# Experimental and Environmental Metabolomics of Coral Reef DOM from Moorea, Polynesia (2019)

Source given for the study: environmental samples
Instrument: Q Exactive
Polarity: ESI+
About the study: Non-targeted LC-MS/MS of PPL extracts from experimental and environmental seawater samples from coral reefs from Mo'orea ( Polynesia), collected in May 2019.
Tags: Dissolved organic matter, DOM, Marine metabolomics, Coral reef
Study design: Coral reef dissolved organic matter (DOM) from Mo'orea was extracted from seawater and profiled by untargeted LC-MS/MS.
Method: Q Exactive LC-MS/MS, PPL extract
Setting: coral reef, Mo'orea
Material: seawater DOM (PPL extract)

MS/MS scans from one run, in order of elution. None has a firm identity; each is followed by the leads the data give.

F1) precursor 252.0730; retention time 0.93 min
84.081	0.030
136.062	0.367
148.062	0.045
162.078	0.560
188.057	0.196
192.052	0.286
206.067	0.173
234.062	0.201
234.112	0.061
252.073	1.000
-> Likely 2-(9H-purin-6-ylamino)butanedioic acid, O=C(O)CC(Nc1ncnc2[nH]cnc12)C(=O)O (C9H9N5O4, [M+H]+). Class: Carboxylic acids and derivatives. Confidence 0.70.
Possible structures for C9H9N5O4 [M+H]+ (probability): 2-(9H-purin-6-ylamino)butanedioic acid, O=C(O)CC(Nc1ncnc2[nH]cnc12)C(=O)O (0.70); other (0.30)
Peak formulas, by exact mass: 136.062 C5H6N5+ protonated adenine; 148.062 C6H6N5+; 162.078 C7H8N5+ (loss of C2H2O4); 188.057 C8H6N5O+ (loss of CH2O2 + H2O); 192.052 C7H6N5O2+ from *C(Nc1ncnc2[nH]cnc12)C(=O)O; 206.067 C8H8N5O2+ (loss of CH2O2); 234.062 C9H8N5O3+ (loss of H2O); 252.073 C9H10N5O4+ (precursor)

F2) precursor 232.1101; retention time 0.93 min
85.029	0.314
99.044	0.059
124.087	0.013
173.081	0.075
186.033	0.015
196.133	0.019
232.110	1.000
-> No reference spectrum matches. No formula scored well. Low-mass fragments fit 99.044 C5H7O2+, 85.029 C4H5O2+.

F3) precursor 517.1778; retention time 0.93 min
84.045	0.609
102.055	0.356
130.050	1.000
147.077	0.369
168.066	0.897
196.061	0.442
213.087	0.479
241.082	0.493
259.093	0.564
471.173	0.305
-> Ion formula probably C20H29N4O12+. Class: Carboxylic acids and derivatives. Confidence 0.80.
Peak formulas, by exact mass: 84.045 C4H6NO+; 102.055 C4H8NO2+; 130.050 C5H8NO3+; 147.077 C5H11N2O3+; 168.066 C8H10NO3+; 196.061 C9H10NO4+; 213.087 C9H13N2O4+; 241.082 C10H13N2O5+; 259.093 C10H15N2O6+; 471.173 C19H27N4O10+ (loss of CH2O2)

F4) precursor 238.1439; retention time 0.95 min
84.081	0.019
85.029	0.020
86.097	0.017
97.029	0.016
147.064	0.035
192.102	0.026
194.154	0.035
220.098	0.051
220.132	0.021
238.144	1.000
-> Composition C13H20NO3+; not identified further. This scan alone may not settle the call. Confidence 0.91.
Peak formulas, by exact mass: 84.081 C5H10N+; 85.029 C4H5O2+; 86.097 C5H12N+; 97.029 C5H5O2+; 192.102 C11H14NO2+ (loss of C2H6O); 194.154 C12H20NO+ (loss of CO2); 238.144 C13H20NO3+ (precursor)

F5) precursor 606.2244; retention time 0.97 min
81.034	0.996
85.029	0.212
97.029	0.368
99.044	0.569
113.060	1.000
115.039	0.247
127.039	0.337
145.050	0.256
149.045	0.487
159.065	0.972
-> C22H40NO18+; most likely C22H36O18 as [M+NH4]+. No structure assigned. Confidence 0.87.
Peak formulas, by exact mass: 81.034 C5H5O+; 85.029 C4H5O2+; 97.029 C5H5O2+; 99.044 C5H7O2+; 113.060 C6H9O2+; 115.039 C5H7O3+; 127.039 C6H7O3+; 145.050 C6H9O4+; 149.045 C5H9O5+; 159.065 C7H11O4+

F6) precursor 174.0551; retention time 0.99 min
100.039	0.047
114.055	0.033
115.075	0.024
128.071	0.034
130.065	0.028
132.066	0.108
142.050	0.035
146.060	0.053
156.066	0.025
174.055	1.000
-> C10H8NO2+; most likely C10H7NO2 as [M+H]+. No structure assigned.

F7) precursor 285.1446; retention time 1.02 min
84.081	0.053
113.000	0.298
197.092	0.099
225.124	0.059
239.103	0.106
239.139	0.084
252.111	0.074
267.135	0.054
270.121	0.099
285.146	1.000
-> Ion formula probably C13H21N2O5+. Confidence 0.61.
Possible structures for C13H20N2O5 [M+H]+ (probability): Palythene, CC=CNC1=C(OC)C(=NCC(=O)O)CC(O)(CO)C1 (0.10); other (0.90)
Peak formulas, by exact mass: 84.081 C5H10N+; 197.092 C9H13N2O3+ (loss of C4H8O2); 225.124 C11H17N2O3+ (loss of C2H4O2); 239.103 C11H15N2O4+ (loss of C2H6O); 239.139 C12H19N2O3+ (loss of CH2O2); 252.111 C12H16N2O4+•; 270.121 C12H18N2O5+•; 285.146 C13H21N2O5+ (precursor)

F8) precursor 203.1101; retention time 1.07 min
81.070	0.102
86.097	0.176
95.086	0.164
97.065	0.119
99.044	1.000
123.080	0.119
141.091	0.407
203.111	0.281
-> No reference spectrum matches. No formula scored well. Low-mass fragments fit 141.091 C8H13O2+, 99.044 C5H7O2+, 97.065 C6H9O+, 95.086 C7H11+, 81.070 C6H9+.
